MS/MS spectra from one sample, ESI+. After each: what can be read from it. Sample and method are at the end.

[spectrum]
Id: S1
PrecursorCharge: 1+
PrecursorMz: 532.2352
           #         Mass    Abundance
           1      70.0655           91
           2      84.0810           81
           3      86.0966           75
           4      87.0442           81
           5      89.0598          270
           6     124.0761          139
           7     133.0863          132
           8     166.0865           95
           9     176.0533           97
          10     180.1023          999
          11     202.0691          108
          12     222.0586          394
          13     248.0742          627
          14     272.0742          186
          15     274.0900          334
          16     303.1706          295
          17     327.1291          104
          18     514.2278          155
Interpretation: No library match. Formula: undetermined. By mass alone: 133.0863 C6H13O3+, 124.0761 C7H10NO+, 89.0598 C4H9O2+, 87.0442 C4H7O2+, 86.0966 C5H12N+, 84.0810 C5H10N+, 70.0655 C4H8N+. Commonly read as 89.0598 (polyethylene glycol unit), though other structures fit. tR 198 s.

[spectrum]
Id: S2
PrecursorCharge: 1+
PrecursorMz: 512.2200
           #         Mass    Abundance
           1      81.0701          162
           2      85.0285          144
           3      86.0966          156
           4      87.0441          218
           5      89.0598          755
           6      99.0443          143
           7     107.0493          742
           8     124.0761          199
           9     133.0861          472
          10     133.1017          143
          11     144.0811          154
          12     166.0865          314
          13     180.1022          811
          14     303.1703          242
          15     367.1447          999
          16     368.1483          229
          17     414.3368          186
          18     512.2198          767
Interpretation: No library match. Formula: undetermined. By mass alone: 144.0811 C10H10N+, 133.1017 C10H13+, 133.0861 C6H13O3+, 124.0761 C7H10NO+, 107.0493 C7H7O+, 99.0443 C5H7O2+, 89.0598 C4H9O2+, 87.0441 C4H7O2+, 86.0966 C5H12N+, 85.0285 C4H5O2+, 81.0701 C6H9+. Commonly read as 133.0861 (polyethylene glycol unit), 89.0598 (polyethylene glycol unit), 86.0966 (leucine or isoleucine immonium), though other structures fit. tR 209 s.

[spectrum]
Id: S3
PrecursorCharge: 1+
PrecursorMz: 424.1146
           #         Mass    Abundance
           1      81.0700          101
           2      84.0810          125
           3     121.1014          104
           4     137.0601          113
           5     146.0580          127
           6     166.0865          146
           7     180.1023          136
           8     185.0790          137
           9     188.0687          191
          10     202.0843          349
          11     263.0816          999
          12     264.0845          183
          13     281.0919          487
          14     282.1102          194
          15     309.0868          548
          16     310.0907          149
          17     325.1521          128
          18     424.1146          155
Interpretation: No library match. Formula: undetermined. By mass alone: 137.0601 C8H9O2+, 121.1014 C9H13+, 84.0810 C5H10N+, 81.0700 C6H9+. tR 214 s.

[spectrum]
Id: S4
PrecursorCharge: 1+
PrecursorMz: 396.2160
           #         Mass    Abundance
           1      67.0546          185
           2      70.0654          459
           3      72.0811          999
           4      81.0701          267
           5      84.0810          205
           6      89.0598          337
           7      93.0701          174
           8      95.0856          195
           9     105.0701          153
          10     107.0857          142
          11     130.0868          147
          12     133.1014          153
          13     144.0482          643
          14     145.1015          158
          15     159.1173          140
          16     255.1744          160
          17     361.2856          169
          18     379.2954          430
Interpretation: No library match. Ranked ion formulas (unconfirmed): C16H34N3O6S+ (score 0.16, explains 85%). By mass alone: 159.1173 C12H15+, 145.1015 C11H13+, 133.1014 C10H13+, 130.0868 C6H12NO2+, 107.0857 C8H11+, 105.0701 C8H9+, 95.0856 C7H11+, 93.0701 C7H9+, 89.0598 C4H9O2+, 84.0810 C5H10N+, 81.0701 C6H9+, 72.0811 C4H10N+, 70.0654 C4H8N+, 67.0546 C5H7+. Commonly read as 89.0598 (polyethylene glycol unit), 84.0810 (lysine or pipecolate immonium), 70.0654 (proline immonium), though other structures fit. tR 217 s.

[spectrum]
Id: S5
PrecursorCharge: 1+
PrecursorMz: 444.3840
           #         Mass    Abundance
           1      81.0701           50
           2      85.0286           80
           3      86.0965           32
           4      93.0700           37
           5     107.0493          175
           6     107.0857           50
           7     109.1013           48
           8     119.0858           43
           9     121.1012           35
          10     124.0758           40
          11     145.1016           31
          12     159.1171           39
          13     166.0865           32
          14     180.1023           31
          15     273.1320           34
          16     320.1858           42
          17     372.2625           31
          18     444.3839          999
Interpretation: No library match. Ranked ion formulas (unconfirmed): C29H50NO2+ (score 0.73, explains 86%). If right, neutral C29H49NO2, [M+H]+. Assuming C29H50NO2+: fragments: 180.1023 C10H14NO2+, 166.0865 C9H12NO2+, 159.1171 C12H15+, 145.1016 C11H13+, 124.0758 C7H10NO+, 121.1012 C9H13+, 119.0858 C9H11+, 109.1013 C8H13+, 107.0857 C8H11+, 107.0493 C7H7O+, 93.0700 C7H9+, 86.0965 C5H12N+, 85.0286 C4H5O2+, 81.0701 C6H9+. tR 226 s.

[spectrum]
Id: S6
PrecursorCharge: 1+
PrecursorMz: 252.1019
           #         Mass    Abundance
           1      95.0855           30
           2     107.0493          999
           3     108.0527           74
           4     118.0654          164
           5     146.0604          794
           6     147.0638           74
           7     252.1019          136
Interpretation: Likely formula C16H13NO2 ([M+H]+, ion C16H14NO2+). tR 235 s.
Candidates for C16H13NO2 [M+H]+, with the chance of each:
  0.18 1-[(4-hydroxyphenyl)methyl]indole-3-carbaldehyde, O=Cc1cn(Cc2ccc(O)cc2)c2ccccc12
  0.82 something else
Peak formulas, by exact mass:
  252.1019 C16H14NO2+ (precursor)
  146.0604 C9H8NO+ (C7H6O lost)
  118.0654 C8H8N+ (C8H6O2 lost)
  107.0493 C7H7O+ (C9H7NO lost)

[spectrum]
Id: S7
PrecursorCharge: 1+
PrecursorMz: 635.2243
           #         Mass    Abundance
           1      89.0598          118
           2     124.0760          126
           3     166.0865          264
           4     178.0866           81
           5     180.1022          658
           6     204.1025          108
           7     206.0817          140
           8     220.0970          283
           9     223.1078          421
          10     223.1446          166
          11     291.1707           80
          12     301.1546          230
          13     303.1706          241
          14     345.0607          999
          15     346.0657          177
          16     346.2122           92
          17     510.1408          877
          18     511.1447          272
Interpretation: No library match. Ranked ion formulas (unconfirmed): C33H35N2O11+ (score 0.17, explains 91%). By mass alone: 124.0760 C7H10NO+, 89.0598 C4H9O2+. tR 236 s.

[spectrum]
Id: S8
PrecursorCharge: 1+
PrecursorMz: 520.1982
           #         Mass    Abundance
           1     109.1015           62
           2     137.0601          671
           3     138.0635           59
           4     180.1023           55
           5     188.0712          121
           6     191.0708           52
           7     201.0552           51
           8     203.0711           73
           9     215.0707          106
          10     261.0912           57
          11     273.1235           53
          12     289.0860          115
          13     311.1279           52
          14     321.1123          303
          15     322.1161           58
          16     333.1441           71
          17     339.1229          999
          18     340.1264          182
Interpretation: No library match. Formula: undetermined. By mass alone: 137.0601 C8H9O2+, 109.1015 C8H13+. tR 237 s.

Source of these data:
Sample origin: Homo sapiens
Instrument: Q Exactive
Preparation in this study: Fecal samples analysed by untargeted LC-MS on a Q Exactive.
Clinical group: inflammatory bowel disease
Material: feces
Title: IBD Stool Samples Metabolomics
